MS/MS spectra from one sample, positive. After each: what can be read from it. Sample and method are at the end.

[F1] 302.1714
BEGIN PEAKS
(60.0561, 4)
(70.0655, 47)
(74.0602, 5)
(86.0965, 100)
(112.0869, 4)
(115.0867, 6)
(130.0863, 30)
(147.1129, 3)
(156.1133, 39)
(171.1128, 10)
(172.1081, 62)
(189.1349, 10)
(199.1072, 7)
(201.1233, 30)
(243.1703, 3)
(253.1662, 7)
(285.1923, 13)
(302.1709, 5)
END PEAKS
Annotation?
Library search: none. Candidate ion formulas, none certain: C13H24N3O5+ (85% of fragment height). Precursor loses C6H10O4 to 156.1133. Small ions: 172.1081 C7H14N3O2+, 171.1128 C8H15N2O2+, 156.1133 C7H14N3O+, 130.0863 C6H12NO2+, 115.0867 C5H11N2O+, 86.0965 C5H12N+, 74.0602 C3H8NO+, 70.0655 C4H8N+. Commonly read as 86.0965 (leucine or isoleucine immonium), 70.0655 (proline immonium), though other structures fit. Retention time: 0.6 min.

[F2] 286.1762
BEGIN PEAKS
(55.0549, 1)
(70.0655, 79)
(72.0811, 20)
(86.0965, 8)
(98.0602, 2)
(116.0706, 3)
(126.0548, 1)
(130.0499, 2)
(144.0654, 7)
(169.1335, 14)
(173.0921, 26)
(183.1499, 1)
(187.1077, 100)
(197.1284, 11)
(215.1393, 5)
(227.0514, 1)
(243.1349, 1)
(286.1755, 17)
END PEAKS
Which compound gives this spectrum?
[M+H]+ of C13H23N3O4; a weak lead is Val-Pro-Ala, CC(NC(=O)C1CCCN1C(=O)C(N)C(C)C)C(=O)O or something close to it. Retention time: 0.6 min.
Peak formulas, by exact mass: 286.1755 C13H24N3O4+ (precursor); 215.1393 C10H19N2O3+ (loss of C3H5NO); 197.1284 C10H17N2O2+ (loss of C3H7NO2); 187.1077 C8H15N2O3+ (loss of C5H9NO); 173.0921 C7H13N2O3+; 169.1335 C9H17N2O+; 144.0654 C6H10NO3+; 86.0965 C5H12N+; 72.0811 C4H10N+; 70.0655 C4H8N+

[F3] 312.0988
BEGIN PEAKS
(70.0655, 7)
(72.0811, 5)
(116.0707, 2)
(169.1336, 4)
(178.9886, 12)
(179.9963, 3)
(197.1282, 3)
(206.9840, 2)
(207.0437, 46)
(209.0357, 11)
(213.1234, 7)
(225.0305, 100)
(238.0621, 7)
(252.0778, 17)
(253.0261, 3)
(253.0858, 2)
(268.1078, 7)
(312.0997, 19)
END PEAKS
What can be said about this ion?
Ion formula probably C11H19N3NaO4S+. Another ion of the same compound would help confirm this. Retention time: 0.4 min.
Peak formulas, by exact mass: 312.0997 C11H19N3NaO4S+ (precursor); 252.0778 C9H15N3NaO2S+ (loss of C2H4O2); 238.0621 C8H13N3NaO2S+ (loss of C3H6O2); 225.0305 C7H10N2NaO3S+ (loss of C4H9NO); 213.1234 C10H17N2O3+ (loss of CH2NNaOS); 209.0357 C7H10N2NaO2S+; 207.0437 C6H11N2O4S+; 178.9886 C5H4N2NaO2S+; 72.0811 C4H10N+; 70.0655 C4H8N+

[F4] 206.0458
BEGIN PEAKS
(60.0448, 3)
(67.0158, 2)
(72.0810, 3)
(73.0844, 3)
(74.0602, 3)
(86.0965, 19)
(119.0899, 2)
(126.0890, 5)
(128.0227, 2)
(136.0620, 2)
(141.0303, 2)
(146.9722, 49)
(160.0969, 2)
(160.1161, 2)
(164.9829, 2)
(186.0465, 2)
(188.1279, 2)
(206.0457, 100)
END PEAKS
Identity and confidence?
[M+Na]+ of C5H13NO4S, probably choline sulfate, C[N+](C)(C)CCOS(=O)(=O)[O-]. Likely class: Organic sulfuric acids and derivatives. Retention time: 0.4 min.
Structure candidates for C5H13NO4S [M+Na]+, most likely first: choline sulfate, C[N+](C)(C)CCOS(=O)(=O)[O-] (0.76); none of these (0.24)
Peak formulas, by exact mass: 206.0457 C5H13NNaO4S+ (precursor); 146.9722 C2H4NaO4S+ (loss of C3H9N); 126.0890 C5H13NNaO+ (loss of SO3); 86.0965 C5H12N+; 74.0602 C3H8NO+; 72.0810 C4H10N+; 60.0448 C2H6NO+

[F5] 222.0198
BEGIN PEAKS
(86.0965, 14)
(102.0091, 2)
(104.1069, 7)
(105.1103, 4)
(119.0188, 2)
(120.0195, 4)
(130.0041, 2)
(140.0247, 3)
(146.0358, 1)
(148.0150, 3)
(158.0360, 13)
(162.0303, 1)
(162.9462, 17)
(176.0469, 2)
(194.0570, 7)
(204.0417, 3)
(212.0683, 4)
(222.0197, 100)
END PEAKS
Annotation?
Ion formula probably C5H13KNO4S+. This scan alone may not settle the call. Retention time: 0.3 min.

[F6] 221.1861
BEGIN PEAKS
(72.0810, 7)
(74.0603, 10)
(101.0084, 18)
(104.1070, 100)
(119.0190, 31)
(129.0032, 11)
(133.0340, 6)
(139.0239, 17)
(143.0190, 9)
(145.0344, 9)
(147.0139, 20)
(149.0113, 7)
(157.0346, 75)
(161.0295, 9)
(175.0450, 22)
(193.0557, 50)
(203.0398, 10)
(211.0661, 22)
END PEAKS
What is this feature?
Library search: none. No formula scored well. Small ions: 104.1070 C5H14NO+, 74.0603 C3H8NO+, 72.0810 C4H10N+. Commonly read as 104.1070 (choline), though other structures fit. Retention time: 0.3 min.

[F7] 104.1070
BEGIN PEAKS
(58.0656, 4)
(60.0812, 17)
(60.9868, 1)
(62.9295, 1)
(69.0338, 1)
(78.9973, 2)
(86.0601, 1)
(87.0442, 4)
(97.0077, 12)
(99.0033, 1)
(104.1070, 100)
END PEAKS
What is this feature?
[M]+ of C5H14NO; probably Choline, C[N+](C)(C)CCO or a near isomer. Likely class: Organonitrogen compounds. Retention time: 0.8 min.
Structure candidates for C5H14NO [M]+, most likely first: Choline, C[N+](C)(C)CCO (0.47); none of these (0.53)
Peak formulas, by exact mass: 104.1070 C5H14NO+ (precursor); 60.0812 C3H10N+ (loss of C2H4O); 58.0656 C3H8N+ (loss of C2H6O)

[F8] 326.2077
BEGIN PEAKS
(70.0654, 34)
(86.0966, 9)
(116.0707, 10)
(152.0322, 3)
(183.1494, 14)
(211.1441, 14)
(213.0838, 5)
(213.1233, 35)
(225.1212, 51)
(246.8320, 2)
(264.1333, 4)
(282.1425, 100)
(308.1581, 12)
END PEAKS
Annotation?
Ion formula probably C16H28N3O4+. Retention time: 0.8 min.

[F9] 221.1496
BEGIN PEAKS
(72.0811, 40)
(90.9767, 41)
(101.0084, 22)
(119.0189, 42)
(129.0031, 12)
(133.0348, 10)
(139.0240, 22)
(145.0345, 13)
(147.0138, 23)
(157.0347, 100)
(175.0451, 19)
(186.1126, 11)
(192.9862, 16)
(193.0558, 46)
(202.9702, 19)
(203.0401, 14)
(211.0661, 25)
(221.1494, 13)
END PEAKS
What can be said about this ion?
Ion formula probably C9H21N2O4+. Another ion of the same compound would help confirm this. Retention time: 0.2 min.

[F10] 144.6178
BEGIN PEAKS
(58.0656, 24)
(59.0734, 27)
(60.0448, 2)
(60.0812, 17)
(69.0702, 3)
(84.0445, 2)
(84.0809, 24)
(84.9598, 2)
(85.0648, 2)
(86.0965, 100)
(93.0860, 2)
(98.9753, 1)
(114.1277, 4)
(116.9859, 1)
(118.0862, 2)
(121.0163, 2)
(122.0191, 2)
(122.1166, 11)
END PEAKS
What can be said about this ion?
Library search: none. No formula scored well. Retention time: 0.3 min.

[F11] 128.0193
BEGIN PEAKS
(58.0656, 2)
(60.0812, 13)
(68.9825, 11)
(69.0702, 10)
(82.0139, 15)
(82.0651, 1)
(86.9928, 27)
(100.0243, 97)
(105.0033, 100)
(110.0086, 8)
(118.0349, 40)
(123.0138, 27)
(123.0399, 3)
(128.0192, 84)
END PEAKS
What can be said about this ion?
Likely magnesium adduct ion: MgC3H6NO3+. Retention time: 0.3 min.

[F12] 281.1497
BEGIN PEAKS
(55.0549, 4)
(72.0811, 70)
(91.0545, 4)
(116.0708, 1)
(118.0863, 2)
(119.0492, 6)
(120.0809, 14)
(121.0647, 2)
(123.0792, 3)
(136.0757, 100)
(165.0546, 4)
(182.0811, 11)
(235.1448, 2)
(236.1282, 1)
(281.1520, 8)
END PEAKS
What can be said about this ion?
[M+H]+ of C14H20N2O4; a weak lead is Val-Tyr, CC(C)C(N)C(=O)NC(Cc1ccc(O)cc1)C(=O)O or something close to it. Likely class: Carboxylic acids and derivatives. Retention time: 0.6 min.
Structure candidates for C14H20N2O4 [M+H]+, most likely first: Val-Tyr, CC(C)C(N)C(=O)NC(Cc1ccc(O)cc1)C(=O)O (0.22); Tyrosyl-Valine, CC(C)C(NC(=O)C(N)Cc1ccc(O)cc1)C(=O)O (0.05); none of these (0.73)
Peak formulas, by exact mass: 281.1520 C14H21N2O4+ (precursor); 182.0811 C9H12NO3+ (loss of C5H9NO); 165.0546 C9H9O3+; 136.0757 C8H10NO+; 120.0809 C8H10N+; 119.0492 C8H7O+; 72.0811 C4H10N+; 55.0549 C4H7+

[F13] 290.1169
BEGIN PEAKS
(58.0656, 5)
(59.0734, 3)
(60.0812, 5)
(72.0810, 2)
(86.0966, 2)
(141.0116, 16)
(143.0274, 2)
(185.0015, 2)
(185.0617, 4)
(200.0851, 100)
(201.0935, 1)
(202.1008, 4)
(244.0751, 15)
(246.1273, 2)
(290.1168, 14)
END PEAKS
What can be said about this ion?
Ion formula probably C11H20N3O4S+. Another ion of the same compound would help confirm this. Retention time: 0.4 min.
Peak formulas, by exact mass: 290.1168 C11H20N3O4S+ (precursor); 244.0751 C9H14N3O3S+ (loss of C2H6O); 200.0851 C8H14N3OS+ (loss of C3H6O3); 141.0116 C5H5N2OS+; 60.0812 C3H10N+; 58.0656 C3H8N+

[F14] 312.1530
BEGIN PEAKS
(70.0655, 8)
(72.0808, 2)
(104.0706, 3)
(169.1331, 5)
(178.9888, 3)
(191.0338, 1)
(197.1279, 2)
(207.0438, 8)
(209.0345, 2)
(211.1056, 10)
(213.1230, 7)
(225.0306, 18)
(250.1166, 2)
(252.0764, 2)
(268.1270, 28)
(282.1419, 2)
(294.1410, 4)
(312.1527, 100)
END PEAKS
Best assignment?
Likely formula C12H23N3O5 ([M+Na]+, ion C12H23N3NaO5+). This scan alone may not settle the call. Retention time: 0.6 min.
Peak formulas, by exact mass: 312.1527 C12H23N3NaO5+ (precursor); 282.1419 C11H21N3NaO4+ (loss of CH2O); 268.1270 C10H19N3NaO4+ (loss of C2H4O); 250.1166 C10H17N3NaO3+ (loss of C2H6O2); 213.1230 C10H17N2O3+ (loss of C2H6NNaO2); 211.1056 C8H16N2NaO3+; 197.1279 C10H17N2O2+; 169.1331 C9H17N2O+; 104.0706 C4H10NO2+; 72.0808 C4H10N+; 70.0655 C4H8N+

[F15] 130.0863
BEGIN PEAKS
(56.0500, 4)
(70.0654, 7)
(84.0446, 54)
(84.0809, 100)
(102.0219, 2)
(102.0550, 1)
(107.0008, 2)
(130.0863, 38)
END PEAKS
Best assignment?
[M+H]+ of C6H11NO2; best candidate, uncertain: Pipecolic acid, O=C(O)C1CCCCN1. Retention time: 0.3 min.
Structure candidates for C6H11NO2 [M+H]+, most likely first: Pipecolic acid, O=C(O)C1CCCCN1 (0.70); none of these (0.30)
Peak formulas, by exact mass: 130.0863 C6H12NO2+ (precursor); 84.0809 C5H10N+ (loss of CH2O2); 84.0446 C4H6NO+ (loss of C2H6O); 70.0654 C4H8N+ (loss of C2H4O2)

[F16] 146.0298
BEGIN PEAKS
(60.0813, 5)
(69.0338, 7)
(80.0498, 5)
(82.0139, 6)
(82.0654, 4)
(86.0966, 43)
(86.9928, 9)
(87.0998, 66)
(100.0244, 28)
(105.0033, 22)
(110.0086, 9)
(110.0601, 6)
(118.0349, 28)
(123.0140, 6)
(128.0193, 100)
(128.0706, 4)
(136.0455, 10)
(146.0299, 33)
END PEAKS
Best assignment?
Likely magnesium adduct ion: MgC3H8NO4+. This scan alone may not settle the call. Retention time: 0.2 min.

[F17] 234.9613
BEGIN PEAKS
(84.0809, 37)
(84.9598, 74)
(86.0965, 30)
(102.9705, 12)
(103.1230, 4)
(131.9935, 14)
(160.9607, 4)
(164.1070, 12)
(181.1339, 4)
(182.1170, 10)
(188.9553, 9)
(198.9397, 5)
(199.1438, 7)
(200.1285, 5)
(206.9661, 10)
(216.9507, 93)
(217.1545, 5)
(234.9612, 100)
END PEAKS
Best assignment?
Reads as inorganic or metal-containing ion. This scan alone may not settle the call. Retention time: 0.2 min.

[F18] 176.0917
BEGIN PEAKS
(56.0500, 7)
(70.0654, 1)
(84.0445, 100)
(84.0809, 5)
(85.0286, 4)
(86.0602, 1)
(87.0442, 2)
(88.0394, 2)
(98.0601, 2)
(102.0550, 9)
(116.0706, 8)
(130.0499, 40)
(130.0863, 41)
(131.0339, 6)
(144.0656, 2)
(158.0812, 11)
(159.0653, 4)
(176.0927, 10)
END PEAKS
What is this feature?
[M+H]+ of C7H13NO4, probably Poly(gamma-ethyl L-glutamate), CCOC(=O)CCC(N)C(=O)O. Likely class: Carboxylic acids and derivatives. Retention time: 0.4 min.
Structure candidates for C7H13NO4 [M+H]+, most likely first: Poly(gamma-ethyl L-glutamate), CCOC(=O)CCC(N)C(=O)O (0.76); none of these (0.24)
Peak formulas, by exact mass: 176.0927 C7H14NO4+ (precursor); 159.0653 C7H11O4+ (loss of NH3); 158.0812 C7H12NO3+ (loss of H2O); 131.0339 C5H7O4+ (loss of C2H7N); 130.0863 C6H12NO2+ (loss of CH2O2); 130.0499 C5H8NO3+ (loss of C2H6O); 116.0706 C5H10NO2+ (loss of C2H4O2); 102.0550 C4H8NO2+ (loss of C3H6O2); 84.0809 C5H10N+ (loss of C2H4O4); 84.0445 C4H6NO+ (loss of C3H8O3); 56.0500 C3H6N+

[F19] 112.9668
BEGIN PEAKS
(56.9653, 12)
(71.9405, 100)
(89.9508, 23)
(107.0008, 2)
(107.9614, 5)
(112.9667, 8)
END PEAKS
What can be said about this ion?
Reads as inorganic or metal-containing ion. Retention time: 0.3 min.

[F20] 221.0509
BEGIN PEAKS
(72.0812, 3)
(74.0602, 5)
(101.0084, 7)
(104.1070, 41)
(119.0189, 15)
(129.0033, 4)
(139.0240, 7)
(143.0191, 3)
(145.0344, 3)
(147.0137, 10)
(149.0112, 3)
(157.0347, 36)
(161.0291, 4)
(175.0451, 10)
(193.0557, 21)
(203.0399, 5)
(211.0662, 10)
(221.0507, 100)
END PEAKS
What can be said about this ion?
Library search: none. No formula scored well. Precursor loses H2O to 203.0399, CO to 193.0557, CH2O2 to 175.0451, CH2O2 + H2O to 157.0347. Retention time: 0.3 min.

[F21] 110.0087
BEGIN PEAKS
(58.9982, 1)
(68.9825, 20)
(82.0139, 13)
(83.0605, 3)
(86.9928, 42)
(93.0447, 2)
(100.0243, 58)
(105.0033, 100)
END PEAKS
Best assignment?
Likely magnesium adduct ion: MgC3H4NO2+. Retention time: 0.3 min.

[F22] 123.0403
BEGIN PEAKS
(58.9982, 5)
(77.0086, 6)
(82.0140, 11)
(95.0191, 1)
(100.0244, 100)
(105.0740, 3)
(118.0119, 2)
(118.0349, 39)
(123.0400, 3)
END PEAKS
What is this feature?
Likely magnesium adduct ion: MgC4H7N2O+. Retention time: 0.2 min.

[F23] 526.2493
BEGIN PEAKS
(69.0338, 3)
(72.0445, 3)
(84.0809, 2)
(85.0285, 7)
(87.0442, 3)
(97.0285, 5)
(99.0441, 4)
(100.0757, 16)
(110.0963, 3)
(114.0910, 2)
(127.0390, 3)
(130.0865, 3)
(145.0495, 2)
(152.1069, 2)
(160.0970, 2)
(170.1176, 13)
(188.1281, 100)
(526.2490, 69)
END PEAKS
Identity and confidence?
Ion formula probably C22H40NO13+. Retention time: 0.4 min.
Peak formulas, by exact mass: 526.2490 C22H40NO13+ (precursor); 188.1281 C9H18NO3+; 170.1176 C9H16NO2+; 100.0757 C5H10NO+; 97.0285 C5H5O2+; 85.0285 C4H5O2+

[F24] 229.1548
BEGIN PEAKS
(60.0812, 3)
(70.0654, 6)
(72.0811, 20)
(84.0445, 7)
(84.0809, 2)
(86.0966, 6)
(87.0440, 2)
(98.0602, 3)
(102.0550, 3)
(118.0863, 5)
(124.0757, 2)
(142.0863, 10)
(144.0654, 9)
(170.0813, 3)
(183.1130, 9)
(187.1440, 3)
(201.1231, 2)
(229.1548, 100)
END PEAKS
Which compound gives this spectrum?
[M]+ of C11H21N2O3; best candidate, uncertain: Tmap, CC(C(=O)N1CCCC1C(=O)[O-])[N+](C)(C)C. Likely class: Carboxylic acids and derivatives. Retention time: 0.5 min.
Structure candidates for C11H20N2O3 [M]+, most likely first: Tmap, CC(C(=O)N1CCCC1C(=O)[O-])[N+](C)(C)C (0.67); none of these (0.33)
Peak formulas, by exact mass: 229.1548 C11H21N2O3+ (precursor); 201.1231 C9H17N2O3+ (loss of C2H4); 187.1440 C9H19N2O2+ (loss of C2H2O); 183.1130 C9H15N2O2+ (loss of C2H6O); 170.0813 C8H12NO3+ (loss of C3H9N); 144.0654 C6H10NO3+ (loss of C5H11N); 142.0863 C7H12NO2+ (loss of C4H9NO); 124.0757 C7H10NO+; 118.0863 C5H12NO2+; 102.0550 C4H8NO2+; 98.0602 C5H8NO+; 87.0440 C4H7O2+; 86.0966 C5H12N+; 84.0809 C5H10N+; 84.0445 C4H6NO+; 72.0811 C4H10N+; 70.0654 C4H8N+; 60.0812 C3H10N+

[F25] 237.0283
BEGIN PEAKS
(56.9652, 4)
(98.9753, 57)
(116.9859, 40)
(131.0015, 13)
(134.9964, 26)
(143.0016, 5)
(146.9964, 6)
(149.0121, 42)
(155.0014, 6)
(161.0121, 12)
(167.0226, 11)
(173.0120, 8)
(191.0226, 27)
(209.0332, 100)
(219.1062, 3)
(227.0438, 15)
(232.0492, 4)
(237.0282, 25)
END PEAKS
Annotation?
Likely calcium adduct ion: CaC6H13O7+. Retention time: 0.3 min.

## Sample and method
Source given for the study: environmental samples
Instrument: Q Exactive
Study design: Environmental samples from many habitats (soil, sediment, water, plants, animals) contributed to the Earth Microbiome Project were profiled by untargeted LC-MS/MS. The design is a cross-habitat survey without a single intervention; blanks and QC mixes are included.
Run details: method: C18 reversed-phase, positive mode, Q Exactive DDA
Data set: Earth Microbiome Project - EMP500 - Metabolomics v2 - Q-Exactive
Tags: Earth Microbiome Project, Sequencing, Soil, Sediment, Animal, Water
